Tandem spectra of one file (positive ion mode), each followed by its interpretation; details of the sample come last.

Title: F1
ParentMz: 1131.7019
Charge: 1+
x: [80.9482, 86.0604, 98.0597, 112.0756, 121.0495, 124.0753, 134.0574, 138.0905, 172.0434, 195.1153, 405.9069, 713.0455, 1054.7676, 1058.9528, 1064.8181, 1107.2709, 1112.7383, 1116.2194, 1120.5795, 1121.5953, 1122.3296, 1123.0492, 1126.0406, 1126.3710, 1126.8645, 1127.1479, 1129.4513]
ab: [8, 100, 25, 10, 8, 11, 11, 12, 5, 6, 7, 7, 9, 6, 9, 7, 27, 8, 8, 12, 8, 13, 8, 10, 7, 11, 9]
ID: Low-mass fragments fit 112.0756 C6H10NO+, 86.0604 C4H8NO+. No formula scored well. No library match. Eluted at 0.6 min.

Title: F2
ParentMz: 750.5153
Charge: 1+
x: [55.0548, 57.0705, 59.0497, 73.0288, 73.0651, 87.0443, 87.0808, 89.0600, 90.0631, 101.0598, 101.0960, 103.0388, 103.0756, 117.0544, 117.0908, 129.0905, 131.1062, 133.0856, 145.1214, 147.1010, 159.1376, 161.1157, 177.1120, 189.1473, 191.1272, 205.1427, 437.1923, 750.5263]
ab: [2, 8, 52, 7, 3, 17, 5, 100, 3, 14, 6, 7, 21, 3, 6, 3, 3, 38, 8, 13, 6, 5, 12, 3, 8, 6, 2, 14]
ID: Low-mass fragments fit 103.0756 C5H11O2+, 103.0388 C4H7O3+, 101.0960 C6H13O+, 101.0598 C5H9O2+, 89.0600 C4H9O2+, 87.0808 C5H11O+, 87.0443 C4H7O2+, 73.0288 C3H5O2+, 59.0497 C3H7O+, 57.0705 C4H9+. Commonly read as 89.0600 (polyethylene glycol unit), though other structures fit. No formula scored well. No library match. Eluted at 0.7 min.

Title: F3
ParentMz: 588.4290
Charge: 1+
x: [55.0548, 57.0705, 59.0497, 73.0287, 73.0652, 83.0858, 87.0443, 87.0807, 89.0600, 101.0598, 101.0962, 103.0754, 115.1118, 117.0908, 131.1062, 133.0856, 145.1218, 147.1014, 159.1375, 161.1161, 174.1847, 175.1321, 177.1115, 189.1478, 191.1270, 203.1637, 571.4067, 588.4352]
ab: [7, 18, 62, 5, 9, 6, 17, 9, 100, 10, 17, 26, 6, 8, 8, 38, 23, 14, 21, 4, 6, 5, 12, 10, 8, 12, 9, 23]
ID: Ion C28H62NO11+, likely [M+NH4]+ of C28H58O11; structure open. Eluted at 0.7 min.
Candidates for C28H58O11 [M+NH4]+, with the chance of each: CCCCOCCOCCOCCOCCOCCOCCOCCOCCOCCOCCOCCCC, p=0.22; other, p=0.78
Peak formulas, by exact mass: 55.0548 C4H7+; 57.0705 C4H9+; 59.0497 C3H7O+; 73.0287 C3H5O2+; 73.0652 C4H9O+; 83.0858 C6H11+; 87.0443 C4H7O2+; 87.0807 C5H11O+; 89.0600 C4H9O2+; 101.0598 C5H9O2+; 101.0962 C6H13O+; 103.0754 C5H11O2+; 115.1118 C7H15O+; 117.0908 C6H13O2+; 131.1062 C7H15O2+; 133.0856 C6H13O3+; 145.1218 C8H17O2+; 147.1014 C7H15O3+; 159.1375 C9H19O2+; 174.1847 C10H24NO+; 175.1321 C9H19O3+; 177.1115 C8H17O4+; 189.1478 C10H21O3+; 191.1270 C9H19O4+; 203.1637 C11H23O3+; 571.4067 C28H59O11+; 588.4352 C28H62NO11+ (precursor)

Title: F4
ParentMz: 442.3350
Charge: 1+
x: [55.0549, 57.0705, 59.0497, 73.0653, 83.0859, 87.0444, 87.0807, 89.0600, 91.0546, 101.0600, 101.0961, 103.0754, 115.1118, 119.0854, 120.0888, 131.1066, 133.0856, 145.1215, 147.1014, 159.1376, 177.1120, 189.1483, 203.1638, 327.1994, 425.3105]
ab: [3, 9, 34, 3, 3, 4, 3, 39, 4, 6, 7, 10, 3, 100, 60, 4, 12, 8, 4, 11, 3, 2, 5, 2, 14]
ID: Tentatively PPG (7), CC(O)COC(C)COC(C)COC(C)COC(C)COC(C)COC(C)CO (C21H44O8, [M+NH4]+). Eluted at 0.7 min.
Candidates for C21H44O8 [M+NH4]+, with the chance of each: PPG (7), CC(O)COC(C)COC(C)COC(C)COC(C)COC(C)COC(C)CO, p=0.52; other, p=0.48
Peak formulas, by exact mass: 57.0705 C4H9+; 59.0497 C3H7O+; 87.0444 C4H7O2+; 89.0600 C4H9O2+; 91.0546 C7H7+; 101.0600 C5H9O2+; 101.0961 C6H13O+; 103.0754 C5H11O2+; 119.0854 C9H11+; 133.0856 C6H13O3+; 145.1215 C8H17O2+; 147.1014 C7H15O3+; 159.1376 C9H19O2+; 203.1638 C11H23O3+; 425.3105 C21H45O8+

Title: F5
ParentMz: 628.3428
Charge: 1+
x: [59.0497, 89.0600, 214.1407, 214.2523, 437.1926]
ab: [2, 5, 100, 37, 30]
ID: Tentative formulas, best first: C33H51NNaO9+ 0.36. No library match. Eluted at 0.7 min.

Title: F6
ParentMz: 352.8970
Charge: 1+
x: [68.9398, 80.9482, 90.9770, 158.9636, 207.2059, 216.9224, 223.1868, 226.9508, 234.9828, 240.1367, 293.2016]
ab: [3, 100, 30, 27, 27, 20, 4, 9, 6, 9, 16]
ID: Reads as inorganic or metal-containing ion. Eluted at 0.6 min.

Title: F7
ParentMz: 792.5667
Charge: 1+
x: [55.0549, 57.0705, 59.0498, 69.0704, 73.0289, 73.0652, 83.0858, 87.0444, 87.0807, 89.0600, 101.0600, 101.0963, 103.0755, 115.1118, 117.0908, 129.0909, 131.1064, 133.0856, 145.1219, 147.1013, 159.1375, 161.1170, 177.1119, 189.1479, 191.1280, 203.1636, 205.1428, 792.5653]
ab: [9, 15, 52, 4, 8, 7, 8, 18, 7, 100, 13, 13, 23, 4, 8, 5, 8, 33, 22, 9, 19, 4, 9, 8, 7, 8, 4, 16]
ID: Ion formula probably C38H82NO15+. Eluted at 0.7 min.
Peak formulas, by exact mass: 55.0549 C4H7+; 57.0705 C4H9+; 59.0498 C3H7O+; 69.0704 C5H9+; 73.0289 C3H5O2+; 73.0652 C4H9O+; 83.0858 C6H11+; 87.0444 C4H7O2+; 87.0807 C5H11O+; 89.0600 C4H9O2+; 101.0600 C5H9O2+; 101.0963 C6H13O+; 103.0755 C5H11O2+; 117.0908 C6H13O2+; 129.0909 C7H13O2+; 131.1064 C7H15O2+; 133.0856 C6H13O3+; 145.1219 C8H17O2+; 147.1013 C7H15O3+; 159.1375 C9H19O2+; 161.1170 C8H17O3+; 177.1119 C8H17O4+; 189.1479 C10H21O3+; 191.1280 C9H19O4+; 203.1636 C11H23O3+; 792.5653 C38H82NO15+ (precursor)

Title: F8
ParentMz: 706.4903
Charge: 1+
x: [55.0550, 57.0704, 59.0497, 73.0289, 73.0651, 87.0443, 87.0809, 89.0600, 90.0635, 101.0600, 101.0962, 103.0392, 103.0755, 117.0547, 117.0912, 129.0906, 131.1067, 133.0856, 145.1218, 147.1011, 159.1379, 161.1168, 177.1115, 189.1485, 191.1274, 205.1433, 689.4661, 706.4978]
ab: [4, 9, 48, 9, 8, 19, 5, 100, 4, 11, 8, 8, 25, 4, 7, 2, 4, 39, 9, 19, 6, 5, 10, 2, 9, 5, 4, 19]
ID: Ion formula probably C33H72NO14+. Eluted at 0.7 min.
Candidates for C33H68O14 [M+NH4]+, with the chance of each: CCCCCCOCCOCCOCCOCCOCCOCCOCCOCCOCCOCCOCCOCCOCCOC (in silico), p=0.12; other, p=0.88
Peak formulas, by exact mass: 55.0550 C4H7+; 57.0704 C4H9+; 59.0497 C3H7O+; 73.0289 C3H5O2+; 73.0651 C4H9O+; 87.0443 C4H7O2+; 87.0809 C5H11O+; 89.0600 C4H9O2+; 101.0600 C5H9O2+; 101.0962 C6H13O+; 103.0392 C4H7O3+; 103.0755 C5H11O2+; 117.0912 C6H13O2+; 131.1067 C7H15O2+; 133.0856 C6H13O3+; 145.1218 C8H17O2+; 147.1011 C7H15O3+; 159.1379 C9H19O2+; 161.1168 C8H17O3+; 177.1115 C8H17O4+; 191.1274 C9H19O4+; 205.1433 C10H21O4+; 689.4661 C33H69O14+; 706.4978 C33H72NO14+ (precursor)

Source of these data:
Organism: Homo sapiens
Mass spectrometer: Q-Exactive HF
Sample metadata: treatment: before mindfulness training (control); time: before training
Title: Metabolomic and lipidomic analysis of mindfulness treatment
